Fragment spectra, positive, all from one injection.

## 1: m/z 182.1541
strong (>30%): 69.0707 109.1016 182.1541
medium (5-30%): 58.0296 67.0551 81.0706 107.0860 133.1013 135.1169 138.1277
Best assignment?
Likely formula C11H19NO ([M+H]+, ion C11H20NO+). CE 27.5.
Assigned peaks: 182.1541 = precursor; 138.1277 = C9H16N+ (loss of C2H4O); 135.1169 = C10H15+ (loss of CH5NO); 133.1013 = C10H13+ (loss of CH7NO); 109.1016 = C8H13+ (loss of C3H7NO); 107.0860 = C8H11+ (loss of C3H9NO); 81.0706 = C6H9+; 69.0707 = C5H9+; 67.0551 = C5H7+; 58.0296 = C2H4NO+

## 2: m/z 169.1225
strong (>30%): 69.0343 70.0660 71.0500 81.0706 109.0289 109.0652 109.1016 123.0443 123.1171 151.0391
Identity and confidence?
Precursor loses CH2O2 to 123.1171, C2H4O2 to 109.1016. Fragments with one fitting formula: 123.1171 C9H15+, 109.1016 C8H13+, 109.0652 C7H9O+. Formula: undetermined. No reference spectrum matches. CE 27.5.

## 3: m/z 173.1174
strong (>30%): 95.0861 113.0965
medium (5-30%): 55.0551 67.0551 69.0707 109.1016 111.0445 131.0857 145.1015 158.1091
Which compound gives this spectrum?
Likely formula C9H16O3 ([M+H]+, ion C9H17O3+). CE 27.5.
Assigned peaks: 113.0965 = C7H13O+ (loss of C2H4O2); 111.0445 = C6H7O2+ (loss of C3H10O); 109.1016 = C8H13+ (loss of CH2O2 + H2O); 95.0861 = C7H11+ (loss of C2H6O3); 69.0707 = C5H9+; 67.0551 = C5H7+; 55.0551 = C4H7+

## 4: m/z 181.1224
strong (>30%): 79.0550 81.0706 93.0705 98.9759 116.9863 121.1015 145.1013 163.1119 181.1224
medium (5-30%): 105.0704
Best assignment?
Likely formula C11H16O2 ([M+H]+, ion C11H17O2+). CE 27.5.
Candidates for C11H16O2 [M+H]+, with the chance of each: Dihydroactinidiolide, CC1(C)CCCC2(C)OC(=O)C=C12: 16%; 7E,10-undecadien-4-olide, C=CCC=CCCC1CCC(=O)O1: 4%; none of these: 80%
Assigned peaks: 181.1224 = precursor; 163.1119 = C11H15O+ (loss of H2O); 145.1013 = C11H13+ (loss of 2 H2O); 121.1015 = C9H13+ (loss of C2H4O2); 105.0704 = C8H9+ (loss of C3H8O2); 93.0705 = C7H9+ (loss of C4H8O2); 81.0706 = C6H9+; 79.0550 = C6H7+

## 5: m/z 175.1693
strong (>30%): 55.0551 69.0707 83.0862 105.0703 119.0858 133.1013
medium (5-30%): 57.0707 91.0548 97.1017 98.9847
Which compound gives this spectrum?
Likely formula C10H22O2 ([M+H]+, ion C10H23O2+). CE 27.5.

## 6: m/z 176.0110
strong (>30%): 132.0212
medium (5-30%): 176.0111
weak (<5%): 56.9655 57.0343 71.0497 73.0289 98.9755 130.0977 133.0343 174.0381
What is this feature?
Precursor loses CO2 to 132.0212. Tentative formulas, best first: C6H7ClNO3+ 0.58. The first would be C6H6ClNO3 as [M+H]+. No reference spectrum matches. CE 27.5.

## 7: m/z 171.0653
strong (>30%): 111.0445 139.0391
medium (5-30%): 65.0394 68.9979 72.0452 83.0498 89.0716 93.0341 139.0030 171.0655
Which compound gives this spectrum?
Likely formula C8H10O4 ([M+H]+, ion C8H11O4+). CE 27.5.
Assigned peaks: 171.0655 = precursor; 139.0391 = C7H7O3+ (loss of CH4O); 111.0445 = C6H7O2+ (loss of C2H4O2); 93.0341 = C6H5O+ (loss of C2H6O3); 83.0498 = C5H7O+ (loss of C3H4O3); 68.9979 = C3HO2+; 65.0394 = C5H5+

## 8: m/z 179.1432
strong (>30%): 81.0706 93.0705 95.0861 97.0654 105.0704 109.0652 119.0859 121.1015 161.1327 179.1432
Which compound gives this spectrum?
Likely formula C12H18O ([M+H]+, ion C12H19O+). CE 27.5.
Assigned peaks: 179.1432 = precursor; 161.1327 = C12H17+ (loss of H2O); 121.1015 = C9H13+ (loss of C3H6O); 119.0859 = C9H11+ (loss of C3H8O); 109.0652 = C7H9O+ (loss of C5H10); 105.0704 = C8H9+ (loss of C4H10O); 97.0654 = C6H9O+ (loss of C6H10); 95.0861 = C7H11+ (loss of C5H8O); 93.0705 = C7H9+ (loss of C5H10O); 81.0706 = C6H9+ (loss of C6H10O)

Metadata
Study organism: Biancaea decapetala
Mass spectrometer: Q Exactive
Study: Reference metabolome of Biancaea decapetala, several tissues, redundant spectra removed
